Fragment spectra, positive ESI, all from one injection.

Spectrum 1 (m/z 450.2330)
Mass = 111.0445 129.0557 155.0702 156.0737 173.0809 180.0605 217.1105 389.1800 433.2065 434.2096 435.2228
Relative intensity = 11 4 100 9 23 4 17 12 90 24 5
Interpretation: [M+NH4]+ of C20H32O10, probably 1,4,7,14,17,20-hexaoxacyclohexacosane-8,13,21,26-tetrone, O=C1CCCCC(=O)OCCOCCOC(=O)CCCCC(=O)OCCOCCO1. Likely class: Carboxylic acids and derivatives. tR 0.9 min.
Ranked candidates for C20H32O10 [M+NH4]+: 0.74 1,4,7,14,17,20-hexaoxacyclohexacosane-8,13,21,26-tetrone, O=C1CCCCC(=O)OCCOCCOC(=O)CCCCC(=O)OCCOCCO1; 0.26 none of these
Annotated peaks: m/z 433.2065 C20H33O10+; m/z 389.1800 C18H29O9+; m/z 217.1105 C13H15NO2+•; m/z 173.0809 C8H13O4+; m/z 111.0445 C6H7O2+

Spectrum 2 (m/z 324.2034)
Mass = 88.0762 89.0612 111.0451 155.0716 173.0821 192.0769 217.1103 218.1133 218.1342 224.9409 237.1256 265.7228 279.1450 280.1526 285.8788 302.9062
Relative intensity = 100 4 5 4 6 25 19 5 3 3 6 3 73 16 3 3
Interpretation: Neutral losses: C2H7N to 279.1450. By mass alone: 88.0762 C4H10NO+. tR 1.1 min.

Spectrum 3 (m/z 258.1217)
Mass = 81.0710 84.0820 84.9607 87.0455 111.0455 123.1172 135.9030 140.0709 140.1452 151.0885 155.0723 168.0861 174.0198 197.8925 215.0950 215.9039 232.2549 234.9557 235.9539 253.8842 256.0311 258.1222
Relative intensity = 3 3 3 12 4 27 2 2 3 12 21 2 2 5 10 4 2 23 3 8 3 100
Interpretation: Ion formula C12H17N3NaO2+; adduct and structure open. Another ion of the same compound would help confirm this. tR 0.9 min.

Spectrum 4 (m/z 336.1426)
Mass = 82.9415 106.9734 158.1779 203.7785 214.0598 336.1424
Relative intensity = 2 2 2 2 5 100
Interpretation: Best ion formula, uncertain: C16H19N5NaO2+. Another ion of the same compound would help confirm this. tR 0.9 min.

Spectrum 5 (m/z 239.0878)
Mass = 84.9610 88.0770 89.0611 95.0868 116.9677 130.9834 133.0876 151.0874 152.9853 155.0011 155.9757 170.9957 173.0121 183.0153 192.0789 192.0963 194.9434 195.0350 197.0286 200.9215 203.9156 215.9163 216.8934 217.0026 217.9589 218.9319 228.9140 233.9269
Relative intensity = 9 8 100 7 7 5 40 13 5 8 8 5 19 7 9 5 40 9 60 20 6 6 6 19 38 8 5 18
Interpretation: By mass alone: 95.0868 C7H11+, 88.0770 C4H10NO+. tR 0.9 min.

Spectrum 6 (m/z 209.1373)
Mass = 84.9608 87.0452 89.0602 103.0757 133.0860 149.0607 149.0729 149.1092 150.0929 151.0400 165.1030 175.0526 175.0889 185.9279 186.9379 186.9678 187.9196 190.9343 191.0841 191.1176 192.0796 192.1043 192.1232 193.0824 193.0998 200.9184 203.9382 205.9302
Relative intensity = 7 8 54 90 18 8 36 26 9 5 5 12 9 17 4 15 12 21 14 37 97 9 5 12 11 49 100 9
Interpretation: Ion formula C9H21O5+; adduct and structure open. A better scan would help confirm this. Some main peaks are unassigned, so the spectrum may be mixed. tR 1.1 min.

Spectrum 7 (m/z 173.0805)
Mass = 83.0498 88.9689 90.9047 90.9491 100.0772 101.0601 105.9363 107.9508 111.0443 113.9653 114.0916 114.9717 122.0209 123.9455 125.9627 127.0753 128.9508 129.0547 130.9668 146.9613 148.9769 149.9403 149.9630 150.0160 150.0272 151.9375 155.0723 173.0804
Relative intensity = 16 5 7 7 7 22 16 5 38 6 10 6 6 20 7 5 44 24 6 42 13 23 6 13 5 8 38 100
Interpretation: Best ion formula, uncertain: C8H13O4+. Possibly formed in the source. tR 0.9 min.

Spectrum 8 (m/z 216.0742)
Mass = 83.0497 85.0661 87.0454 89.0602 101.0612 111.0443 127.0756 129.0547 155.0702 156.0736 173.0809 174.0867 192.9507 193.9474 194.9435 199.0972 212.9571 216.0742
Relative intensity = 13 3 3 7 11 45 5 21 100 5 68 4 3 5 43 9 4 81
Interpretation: Best ion formula, uncertain: C9H11N3NaO2+. Another ion of the same compound would help confirm this. tR 1.0 min.

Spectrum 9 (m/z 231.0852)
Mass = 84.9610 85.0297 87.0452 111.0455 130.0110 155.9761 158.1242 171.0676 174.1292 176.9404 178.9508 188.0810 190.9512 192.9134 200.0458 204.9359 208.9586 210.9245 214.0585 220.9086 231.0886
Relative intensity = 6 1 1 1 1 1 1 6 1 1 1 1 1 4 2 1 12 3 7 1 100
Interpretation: Neutral losses: NH3 to 214.0585. By mass alone: 87.0452 C4H7O2+. tR 1.0 min.

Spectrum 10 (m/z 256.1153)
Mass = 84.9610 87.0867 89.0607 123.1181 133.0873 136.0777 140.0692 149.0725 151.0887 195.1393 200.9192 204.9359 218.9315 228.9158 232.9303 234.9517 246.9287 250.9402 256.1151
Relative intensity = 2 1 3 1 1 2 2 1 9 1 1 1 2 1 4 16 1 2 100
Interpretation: Ion formula C10H19NNaO5+; adduct and structure open. A better scan would help confirm this. tR 1.0 min.

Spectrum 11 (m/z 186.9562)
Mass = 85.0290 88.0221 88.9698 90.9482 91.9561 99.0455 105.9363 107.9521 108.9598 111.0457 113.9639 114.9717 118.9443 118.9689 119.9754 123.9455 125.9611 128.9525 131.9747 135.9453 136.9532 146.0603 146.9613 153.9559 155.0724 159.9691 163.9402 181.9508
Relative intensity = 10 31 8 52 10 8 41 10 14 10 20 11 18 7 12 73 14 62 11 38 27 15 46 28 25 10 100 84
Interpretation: Likely inorganic or metal-containing ion. tR 1.0 min.

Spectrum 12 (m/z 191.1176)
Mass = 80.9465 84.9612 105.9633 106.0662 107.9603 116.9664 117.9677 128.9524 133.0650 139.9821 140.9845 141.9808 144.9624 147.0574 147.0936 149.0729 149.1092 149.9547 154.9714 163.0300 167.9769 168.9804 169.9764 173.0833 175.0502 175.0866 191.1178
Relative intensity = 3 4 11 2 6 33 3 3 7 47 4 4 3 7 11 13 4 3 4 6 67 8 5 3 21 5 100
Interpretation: Best ion formula, uncertain: C11H15N2O+. A better scan would help confirm this. Some main peaks are unassigned, so the spectrum may be mixed. tR 1.1 min.

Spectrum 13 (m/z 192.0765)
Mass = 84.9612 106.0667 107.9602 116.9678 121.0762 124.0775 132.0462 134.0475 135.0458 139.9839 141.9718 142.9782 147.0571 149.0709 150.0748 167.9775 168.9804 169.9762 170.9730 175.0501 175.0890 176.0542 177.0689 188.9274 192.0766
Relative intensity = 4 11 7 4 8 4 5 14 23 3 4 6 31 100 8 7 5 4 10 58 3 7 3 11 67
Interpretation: C9H10N3O2+; most likely C9H9N3O2 as [M+H]+. No structure assigned. A better scan would help confirm this. tR 0.8 min.
Annotated peaks: m/z 192.0766 C9H10N3O2+ (precursor); m/z 175.0501 C9H7N2O2+; m/z 149.0709 C8H9N2O+; m/z 134.0475 C7H6N2O+•; m/z 121.0762 C7H9N2+

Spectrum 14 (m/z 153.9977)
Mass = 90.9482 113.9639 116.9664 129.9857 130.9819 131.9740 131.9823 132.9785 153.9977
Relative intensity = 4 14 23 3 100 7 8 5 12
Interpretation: Likely inorganic or metal-containing ion. tR 1.0 min.

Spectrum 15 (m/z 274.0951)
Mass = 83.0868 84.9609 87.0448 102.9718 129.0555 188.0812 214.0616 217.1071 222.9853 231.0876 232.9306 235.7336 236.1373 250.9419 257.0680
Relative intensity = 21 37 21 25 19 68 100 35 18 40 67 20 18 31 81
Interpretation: Neutral losses: NH3 to 257.0680. By mass alone: 87.0448 C4H7O2+, 83.0868 C6H11+. tR 1.0 min.

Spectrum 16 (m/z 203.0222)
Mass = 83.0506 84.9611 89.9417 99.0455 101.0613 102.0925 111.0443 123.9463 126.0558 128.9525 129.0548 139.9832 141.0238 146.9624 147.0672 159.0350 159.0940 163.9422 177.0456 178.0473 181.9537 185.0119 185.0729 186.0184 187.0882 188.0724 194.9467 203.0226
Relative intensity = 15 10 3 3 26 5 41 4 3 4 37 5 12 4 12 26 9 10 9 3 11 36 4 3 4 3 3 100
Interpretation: Neutral losses: H2O to 185.0119. By mass alone: 99.0455 C5H7O2+, 83.0506 C5H7O+. tR 0.9 min.

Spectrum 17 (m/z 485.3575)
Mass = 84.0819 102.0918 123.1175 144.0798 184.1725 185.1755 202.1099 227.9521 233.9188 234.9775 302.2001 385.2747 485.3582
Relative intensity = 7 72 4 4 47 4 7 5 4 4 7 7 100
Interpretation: [M+H]+ of C26H48N2O6; best candidate, uncertain: CC1(C)CC(OC(=O)CCC(=O)OC2CC(C)(C)N(CCO)C(C)(C)C2)CC(C)(C)N1CCO. A better scan would help confirm this. tR 1.0 min.
Ranked candidates for C26H48N2O6 [M+H]+: 0.65 CC1(C)CC(OC(=O)CCC(=O)OC2CC(C)(C)N(CCO)C(C)(C)C2)CC(C)(C)N1CCO; 0.03 CCON1C(C)(C)CC(OC(=O)CCC(=O)OC2CC(C)(C)N(OCC)C(C)(C)C2)CC1(C)C; 0.32 none of these
Annotated peaks: m/z 485.3582 C26H49N2O6+ (precursor); m/z 385.2747 C25H37O3+; m/z 123.1175 C9H15+; m/z 102.0918 C5H12NO+; m/z 84.0819 C5H10N+

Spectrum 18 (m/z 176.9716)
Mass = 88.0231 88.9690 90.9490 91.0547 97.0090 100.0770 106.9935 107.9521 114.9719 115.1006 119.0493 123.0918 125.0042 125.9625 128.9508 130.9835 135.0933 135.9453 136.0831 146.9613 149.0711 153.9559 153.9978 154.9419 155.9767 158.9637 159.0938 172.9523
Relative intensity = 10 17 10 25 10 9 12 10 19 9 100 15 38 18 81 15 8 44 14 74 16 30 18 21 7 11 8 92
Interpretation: Likely iron adduct ion: FeC3H7NO4+. tR 0.9 min.

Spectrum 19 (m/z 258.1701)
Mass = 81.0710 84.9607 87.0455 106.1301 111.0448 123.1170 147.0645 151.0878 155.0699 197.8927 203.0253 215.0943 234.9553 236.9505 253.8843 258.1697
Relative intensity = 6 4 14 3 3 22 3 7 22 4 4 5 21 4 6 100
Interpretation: Best ion formula, uncertain: C13H24NO4+. A better scan would help confirm this. tR 0.9 min.
Annotated peaks: m/z 258.1697 C13H24NO4+ (precursor); m/z 147.0645 C6H11O4+; m/z 123.1170 C9H15+; m/z 111.0448 C6H7O2+; m/z 87.0455 C4H7O2+; m/z 81.0710 C6H9+

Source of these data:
Species: Homo sapiens
Acquired on: Q Exactive
Study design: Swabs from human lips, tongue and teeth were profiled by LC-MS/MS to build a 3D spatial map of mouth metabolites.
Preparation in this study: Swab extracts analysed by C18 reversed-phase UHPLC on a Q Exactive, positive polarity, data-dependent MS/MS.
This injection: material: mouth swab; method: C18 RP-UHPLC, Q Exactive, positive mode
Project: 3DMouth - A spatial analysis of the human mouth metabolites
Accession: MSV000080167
